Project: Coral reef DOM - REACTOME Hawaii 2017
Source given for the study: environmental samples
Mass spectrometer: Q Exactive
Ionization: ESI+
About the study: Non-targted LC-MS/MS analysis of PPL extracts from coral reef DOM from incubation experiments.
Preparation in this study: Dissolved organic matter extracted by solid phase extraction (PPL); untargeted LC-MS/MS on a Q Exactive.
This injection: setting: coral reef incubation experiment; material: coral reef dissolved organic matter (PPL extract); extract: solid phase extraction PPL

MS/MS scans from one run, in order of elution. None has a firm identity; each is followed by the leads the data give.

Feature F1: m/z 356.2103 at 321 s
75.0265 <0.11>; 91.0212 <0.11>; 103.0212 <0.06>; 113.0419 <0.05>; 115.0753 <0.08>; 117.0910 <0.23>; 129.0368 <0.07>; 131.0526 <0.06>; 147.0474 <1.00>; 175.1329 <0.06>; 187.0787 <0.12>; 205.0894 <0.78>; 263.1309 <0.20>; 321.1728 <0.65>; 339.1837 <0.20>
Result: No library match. Formula: undetermined. Fragments with one fitting formula: 115.0753 C6H11O2+.

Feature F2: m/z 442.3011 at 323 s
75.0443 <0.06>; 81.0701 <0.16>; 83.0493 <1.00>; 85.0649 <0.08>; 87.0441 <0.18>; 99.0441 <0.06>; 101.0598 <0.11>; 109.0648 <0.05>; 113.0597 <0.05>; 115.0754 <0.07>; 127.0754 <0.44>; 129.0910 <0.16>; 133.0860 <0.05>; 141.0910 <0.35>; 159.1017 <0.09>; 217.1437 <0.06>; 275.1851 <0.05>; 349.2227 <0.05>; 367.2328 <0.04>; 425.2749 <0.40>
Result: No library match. Formula: undetermined. Fragments with one fitting formula: 159.1017 C8H15O3+, 141.0910 C8H13O2+, 129.0910 C7H13O2+, 127.0754 C7H11O2+, 115.0754 C6H11O2+, 113.0597 C6H9O2+, 109.0648 C7H9O+, 101.0598 C5H9O2+, 99.0441 C5H7O2+, 87.0441 C4H7O2+, 85.0649 C5H9O+, 83.0493 C5H7O+, 81.0701 C6H9+, 75.0443 C3H7O2+.

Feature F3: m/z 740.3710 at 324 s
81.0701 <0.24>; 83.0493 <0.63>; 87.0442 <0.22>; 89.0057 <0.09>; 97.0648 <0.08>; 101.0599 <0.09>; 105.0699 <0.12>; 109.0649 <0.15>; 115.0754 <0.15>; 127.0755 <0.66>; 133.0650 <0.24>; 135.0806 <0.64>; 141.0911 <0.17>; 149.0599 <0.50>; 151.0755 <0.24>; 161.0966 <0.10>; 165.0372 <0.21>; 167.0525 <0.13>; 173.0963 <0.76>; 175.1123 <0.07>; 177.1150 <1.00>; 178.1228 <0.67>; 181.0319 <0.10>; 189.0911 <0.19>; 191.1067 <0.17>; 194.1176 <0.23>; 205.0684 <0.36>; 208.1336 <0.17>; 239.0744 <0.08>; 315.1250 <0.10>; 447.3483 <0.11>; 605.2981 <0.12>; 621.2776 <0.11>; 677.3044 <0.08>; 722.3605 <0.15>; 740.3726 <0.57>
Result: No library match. Formula: undetermined. Fragments with one fitting formula: 141.0911 C8H13O2+, 135.0806 C9H11O+, 127.0755 C7H11O2+, 115.0754 C6H11O2+, 109.0649 C7H9O+, 105.0699 C8H9+, 101.0599 C5H9O2+, 97.0648 C6H9O+, 87.0442 C4H7O2+, 83.0493 C5H7O+, 81.0701 C6H9+.

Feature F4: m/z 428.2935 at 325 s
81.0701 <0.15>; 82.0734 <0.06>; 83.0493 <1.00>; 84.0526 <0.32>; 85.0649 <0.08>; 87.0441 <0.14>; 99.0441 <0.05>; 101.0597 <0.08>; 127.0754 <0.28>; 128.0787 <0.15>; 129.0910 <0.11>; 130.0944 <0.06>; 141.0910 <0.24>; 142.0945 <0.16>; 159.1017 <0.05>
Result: Best ion formula, uncertain: C20H43O9+. The selected precursor is its M+1 isotope peak. Confidence 0.66.

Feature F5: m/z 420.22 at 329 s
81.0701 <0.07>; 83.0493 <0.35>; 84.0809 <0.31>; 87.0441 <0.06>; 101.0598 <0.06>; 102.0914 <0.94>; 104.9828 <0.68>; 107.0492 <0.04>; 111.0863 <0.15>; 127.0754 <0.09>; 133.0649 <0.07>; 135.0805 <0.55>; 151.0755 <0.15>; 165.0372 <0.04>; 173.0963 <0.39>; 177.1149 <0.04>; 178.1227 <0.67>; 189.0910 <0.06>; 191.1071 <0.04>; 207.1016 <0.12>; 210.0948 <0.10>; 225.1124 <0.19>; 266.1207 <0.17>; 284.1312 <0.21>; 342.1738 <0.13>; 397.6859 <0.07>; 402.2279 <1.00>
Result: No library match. Formula: undetermined. Fragments with one fitting formula: 135.0805 C9H11O+, 127.0754 C7H11O2+, 102.0914 C5H12NO+, 101.0598 C5H9O2+, 87.0441 C4H7O2+, 84.0809 C5H10N+, 83.0493 C5H7O+, 81.0701 C6H9+.

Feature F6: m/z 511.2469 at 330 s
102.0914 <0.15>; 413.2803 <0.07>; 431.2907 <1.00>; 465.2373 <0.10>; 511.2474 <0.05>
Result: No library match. Formula: undetermined. Fragments with one fitting formula: 102.0914 C5H12NO+.

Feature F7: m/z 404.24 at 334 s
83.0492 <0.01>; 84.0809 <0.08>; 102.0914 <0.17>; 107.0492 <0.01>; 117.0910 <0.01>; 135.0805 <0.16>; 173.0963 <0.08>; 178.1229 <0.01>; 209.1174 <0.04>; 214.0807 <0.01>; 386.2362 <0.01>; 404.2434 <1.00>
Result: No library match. Formula: undetermined. Fragments with one fitting formula: 135.0805 C9H11O+, 117.0910 C6H13O2+, 107.0492 C7H7O+, 102.0914 C5H12NO+, 84.0809 C5H10N+, 83.0492 C5H7O+.

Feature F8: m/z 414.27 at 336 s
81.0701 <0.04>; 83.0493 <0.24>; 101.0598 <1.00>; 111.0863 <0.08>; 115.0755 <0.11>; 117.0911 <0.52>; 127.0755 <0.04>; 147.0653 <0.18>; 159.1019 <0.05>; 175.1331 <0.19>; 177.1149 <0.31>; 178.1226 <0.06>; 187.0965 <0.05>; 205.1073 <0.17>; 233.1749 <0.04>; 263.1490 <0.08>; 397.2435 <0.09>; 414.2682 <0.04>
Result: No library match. Formula: undetermined. Fragments with one fitting formula: 159.1019 C8H15O3+, 117.0911 C6H13O2+, 115.0755 C6H11O2+, 101.0598 C5H9O2+, 83.0493 C5H7O+.

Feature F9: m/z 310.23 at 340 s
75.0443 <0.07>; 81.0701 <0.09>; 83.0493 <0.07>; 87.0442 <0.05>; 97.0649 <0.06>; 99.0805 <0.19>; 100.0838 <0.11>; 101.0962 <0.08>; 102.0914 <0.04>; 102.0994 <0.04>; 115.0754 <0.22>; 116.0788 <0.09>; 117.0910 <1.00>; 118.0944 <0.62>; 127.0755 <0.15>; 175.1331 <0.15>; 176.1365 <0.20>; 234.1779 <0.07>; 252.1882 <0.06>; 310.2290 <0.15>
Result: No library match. Formula: undetermined. Fragments with one fitting formula: 101.0962 C6H13O+, 99.0805 C6H11O+, 97.0649 C6H9O+, 83.0493 C5H7O+, 81.0701 C6H9+, 75.0443 C3H7O2+.

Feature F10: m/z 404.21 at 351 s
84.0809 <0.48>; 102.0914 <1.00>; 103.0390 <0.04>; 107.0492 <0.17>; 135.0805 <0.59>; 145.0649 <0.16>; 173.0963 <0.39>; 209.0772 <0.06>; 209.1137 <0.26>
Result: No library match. Formula: undetermined. Fragments with one fitting formula: 135.0805 C9H11O+, 107.0492 C7H7O+, 102.0914 C5H12NO+, 84.0809 C5H10N+.

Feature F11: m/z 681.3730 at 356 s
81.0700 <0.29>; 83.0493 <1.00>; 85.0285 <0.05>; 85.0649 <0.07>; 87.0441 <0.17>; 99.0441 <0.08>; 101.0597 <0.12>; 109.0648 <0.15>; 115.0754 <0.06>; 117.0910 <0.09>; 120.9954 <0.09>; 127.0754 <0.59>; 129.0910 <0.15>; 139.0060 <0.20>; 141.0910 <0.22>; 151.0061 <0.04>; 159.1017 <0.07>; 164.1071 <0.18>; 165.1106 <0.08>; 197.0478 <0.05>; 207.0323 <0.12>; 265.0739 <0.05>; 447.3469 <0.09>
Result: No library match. Formula: undetermined. Fragments with one fitting formula: 164.1071 C10H14NO+, 159.1017 C8H15O3+, 141.0910 C8H13O2+, 129.0910 C7H13O2+, 127.0754 C7H11O2+, 117.0910 C6H13O2+, 115.0754 C6H11O2+, 109.0648 C7H9O+, 101.0597 C5H9O2+, 99.0441 C5H7O2+, 87.0441 C4H7O2+, 85.0649 C5H9O+, 83.0493 C5H7O+, 81.0700 C6H9+.

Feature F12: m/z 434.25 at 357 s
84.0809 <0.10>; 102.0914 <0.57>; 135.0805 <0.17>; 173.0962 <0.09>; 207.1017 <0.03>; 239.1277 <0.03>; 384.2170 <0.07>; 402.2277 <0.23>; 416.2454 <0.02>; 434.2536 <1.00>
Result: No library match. Formula: undetermined. Fragments with one fitting formula: 135.0805 C9H11O+, 102.0914 C5H12NO+, 84.0809 C5H10N+.

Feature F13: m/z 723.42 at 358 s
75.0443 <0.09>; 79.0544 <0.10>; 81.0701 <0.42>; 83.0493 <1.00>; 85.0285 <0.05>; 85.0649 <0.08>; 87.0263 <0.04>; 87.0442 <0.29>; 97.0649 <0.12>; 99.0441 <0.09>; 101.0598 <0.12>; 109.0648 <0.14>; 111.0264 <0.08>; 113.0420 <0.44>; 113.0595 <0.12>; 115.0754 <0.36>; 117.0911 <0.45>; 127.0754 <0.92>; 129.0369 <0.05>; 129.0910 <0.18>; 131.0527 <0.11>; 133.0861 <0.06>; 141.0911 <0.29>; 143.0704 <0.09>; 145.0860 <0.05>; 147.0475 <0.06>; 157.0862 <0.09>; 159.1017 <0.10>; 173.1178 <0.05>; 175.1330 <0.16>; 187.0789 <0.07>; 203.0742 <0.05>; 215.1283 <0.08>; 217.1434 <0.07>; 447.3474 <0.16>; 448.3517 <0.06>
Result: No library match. Formula: undetermined. Fragments with one fitting formula: 159.1017 C8H15O3+, 157.0862 C8H13O3+, 143.0704 C7H11O3+, 141.0911 C8H13O2+, 133.0861 C6H13O3+, 129.0910 C7H13O2+, 127.0754 C7H11O2+, 117.0911 C6H13O2+, 115.0754 C6H11O2+, 109.0648 C7H9O+, 101.0598 C5H9O2+, 99.0441 C5H7O2+, 97.0649 C6H9O+, 87.0442 C4H7O2+, 85.0649 C5H9O+, 85.0285 C4H5O2+, 83.0493 C5H7O+, 81.0701 C6H9+, 79.0544 C6H7+, 75.0443 C3H7O2+.

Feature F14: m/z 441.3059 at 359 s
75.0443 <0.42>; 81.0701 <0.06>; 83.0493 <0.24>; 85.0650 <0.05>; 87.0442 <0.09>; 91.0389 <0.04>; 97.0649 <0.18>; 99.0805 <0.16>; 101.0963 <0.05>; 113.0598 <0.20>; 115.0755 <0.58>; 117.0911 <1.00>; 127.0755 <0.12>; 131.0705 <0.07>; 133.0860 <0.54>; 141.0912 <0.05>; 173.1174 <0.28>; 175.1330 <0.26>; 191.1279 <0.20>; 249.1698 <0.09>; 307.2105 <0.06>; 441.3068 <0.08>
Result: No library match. Formula: undetermined. Fragments with one fitting formula: 173.1174 C9H17O3+, 133.0860 C6H13O3+, 131.0705 C6H11O3+, 127.0755 C7H11O2+, 117.0911 C6H13O2+, 115.0755 C6H11O2+, 113.0598 C6H9O2+, 99.0805 C6H11O+, 97.0649 C6H9O+, 87.0442 C4H7O2+, 83.0493 C5H7O+, 81.0701 C6H9+, 75.0443 C3H7O2+.

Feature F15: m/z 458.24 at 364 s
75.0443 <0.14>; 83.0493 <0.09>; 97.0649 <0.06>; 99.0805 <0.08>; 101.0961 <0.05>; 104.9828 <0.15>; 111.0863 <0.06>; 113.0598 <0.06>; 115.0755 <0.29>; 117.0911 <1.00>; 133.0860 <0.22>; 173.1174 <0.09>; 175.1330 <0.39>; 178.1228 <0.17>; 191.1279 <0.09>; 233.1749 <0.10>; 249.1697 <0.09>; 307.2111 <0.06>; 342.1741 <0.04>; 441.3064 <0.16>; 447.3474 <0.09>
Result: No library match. Formula: undetermined. Fragments with one fitting formula: 173.1174 C9H17O3+, 133.0860 C6H13O3+, 117.0911 C6H13O2+, 115.0755 C6H11O2+, 113.0598 C6H9O2+, 101.0961 C6H13O+, 99.0805 C6H11O+, 97.0649 C6H9O+, 83.0493 C5H7O+, 75.0443 C3H7O2+.

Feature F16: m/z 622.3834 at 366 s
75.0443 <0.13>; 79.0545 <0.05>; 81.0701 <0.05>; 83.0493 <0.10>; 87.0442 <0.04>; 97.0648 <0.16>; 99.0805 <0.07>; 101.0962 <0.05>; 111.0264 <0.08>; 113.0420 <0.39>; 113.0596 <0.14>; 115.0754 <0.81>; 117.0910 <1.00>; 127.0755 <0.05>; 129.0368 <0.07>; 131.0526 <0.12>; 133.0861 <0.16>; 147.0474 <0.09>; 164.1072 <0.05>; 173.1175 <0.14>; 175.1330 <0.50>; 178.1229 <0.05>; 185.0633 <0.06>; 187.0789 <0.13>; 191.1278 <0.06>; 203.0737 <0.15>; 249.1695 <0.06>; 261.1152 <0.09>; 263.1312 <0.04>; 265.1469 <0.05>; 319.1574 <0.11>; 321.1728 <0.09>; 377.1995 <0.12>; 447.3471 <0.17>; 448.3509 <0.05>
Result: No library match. Formula: undetermined. Fragments with one fitting formula: 173.1175 C9H17O3+, 164.1072 C10H14NO+, 133.0861 C6H13O3+, 117.0910 C6H13O2+, 115.0754 C6H11O2+, 99.0805 C6H11O+, 97.0648 C6H9O+, 83.0493 C5H7O+, 75.0443 C3H7O2+.
